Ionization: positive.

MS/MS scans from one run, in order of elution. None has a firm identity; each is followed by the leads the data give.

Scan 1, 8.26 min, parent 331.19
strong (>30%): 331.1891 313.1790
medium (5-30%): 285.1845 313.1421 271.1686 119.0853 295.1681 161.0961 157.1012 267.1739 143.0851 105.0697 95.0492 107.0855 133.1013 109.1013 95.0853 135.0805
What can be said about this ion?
Low-mass fragments fit 157.1012 C12H13+, 143.0851 C11H11+, 119.0853 C9H11+, 109.1013 C8H13+, 107.0855 C8H11+, 105.0697 C8H9+, 95.0853 C7H11+, 95.0492 C6H7O+.

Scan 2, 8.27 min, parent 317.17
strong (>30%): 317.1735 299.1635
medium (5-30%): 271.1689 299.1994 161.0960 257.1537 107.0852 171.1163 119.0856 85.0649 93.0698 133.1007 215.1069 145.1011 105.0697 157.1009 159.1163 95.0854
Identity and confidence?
Low-mass fragments fit 119.0856 C9H11+, 107.0852 C8H11+, 105.0697 C8H9+, 95.0854 C7H11+, 93.0698 C7H9+, 85.0649 C5H9O+.

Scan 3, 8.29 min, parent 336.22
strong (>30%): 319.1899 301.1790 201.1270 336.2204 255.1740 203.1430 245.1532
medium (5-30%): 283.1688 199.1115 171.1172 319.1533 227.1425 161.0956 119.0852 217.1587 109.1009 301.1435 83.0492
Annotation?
Reads as calcium adduct ion (CaC18H34NO2+).
